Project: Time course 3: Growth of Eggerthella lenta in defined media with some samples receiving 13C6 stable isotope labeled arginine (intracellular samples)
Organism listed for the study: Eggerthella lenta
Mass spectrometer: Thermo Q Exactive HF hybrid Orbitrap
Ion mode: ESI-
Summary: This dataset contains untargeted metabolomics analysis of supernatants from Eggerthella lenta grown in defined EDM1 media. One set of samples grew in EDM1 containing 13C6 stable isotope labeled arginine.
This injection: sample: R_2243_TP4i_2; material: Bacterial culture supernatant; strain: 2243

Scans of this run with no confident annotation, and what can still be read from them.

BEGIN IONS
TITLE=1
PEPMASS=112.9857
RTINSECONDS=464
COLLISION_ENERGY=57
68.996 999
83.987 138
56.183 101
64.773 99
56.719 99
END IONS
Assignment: [M-H]- of C2HF3O2; best candidate, uncertain: Trifluoroacetic acid, O=C(O)C(F)(F)F. This scan alone may not settle the call. Confidence 0.63.
Peak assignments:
- 68.996 CF3- (loss of CO2)
Possible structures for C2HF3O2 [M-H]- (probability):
- Trifluoroacetic acid, O=C(O)C(F)(F)F 63%
- 2,2-difluoro-2-hydroxyacetyl fluoride, O=C(F)C(O)(F)F 6%
- 3,3,4-trifluorodioxetane, FC1OOC1(F)F 3%
- not listed 28%

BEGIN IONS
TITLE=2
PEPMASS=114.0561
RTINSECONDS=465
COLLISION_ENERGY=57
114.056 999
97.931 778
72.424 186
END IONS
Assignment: The ion is C5H8NO2-. This ion alone may not settle the call. The spectrum may be mixed.

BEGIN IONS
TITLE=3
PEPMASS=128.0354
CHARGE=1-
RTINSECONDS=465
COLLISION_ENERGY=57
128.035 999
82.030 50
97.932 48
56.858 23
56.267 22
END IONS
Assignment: The ion is C5H6NO3-. This scan alone may not settle the call.

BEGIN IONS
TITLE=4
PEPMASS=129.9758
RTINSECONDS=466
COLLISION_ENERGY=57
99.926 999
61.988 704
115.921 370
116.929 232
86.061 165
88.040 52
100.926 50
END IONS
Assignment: Not annotated. The spectrum may be mixed.

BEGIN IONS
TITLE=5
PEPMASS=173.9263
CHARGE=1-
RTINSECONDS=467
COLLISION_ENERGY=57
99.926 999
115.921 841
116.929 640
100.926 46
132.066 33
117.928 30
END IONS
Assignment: Reads as metal adduct ion. Confidence 0.86.

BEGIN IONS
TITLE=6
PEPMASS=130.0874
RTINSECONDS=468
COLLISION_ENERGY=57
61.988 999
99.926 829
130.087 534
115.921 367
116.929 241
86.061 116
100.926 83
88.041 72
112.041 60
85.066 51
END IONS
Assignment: Best ion formula, uncertain: C6H12NO2-. Some main peaks are unassigned, so the spectrum may be mixed. The spectrum may be mixed.

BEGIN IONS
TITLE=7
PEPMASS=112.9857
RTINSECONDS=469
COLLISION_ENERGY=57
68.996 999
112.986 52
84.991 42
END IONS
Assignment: [M-H]- of C2HF3O2, probably Trifluoroacetic acid, O=C(O)C(F)(F)F. Class: Carboxylic acids and derivatives. Confidence 0.81.
Peak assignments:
- 68.996 CF3- (loss of CO2)
- 84.991 CF3O- (loss of CO)
- 112.986 C2F3O2- (precursor)
Possible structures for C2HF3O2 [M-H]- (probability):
- Trifluoroacetic acid, O=C(O)C(F)(F)F 81%
- not listed 19%

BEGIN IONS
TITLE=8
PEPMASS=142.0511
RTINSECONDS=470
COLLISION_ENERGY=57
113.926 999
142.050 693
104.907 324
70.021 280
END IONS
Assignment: Best ion formula, uncertain: C6H8NO3-. Some main peaks are unassigned, so the spectrum may be mixed.
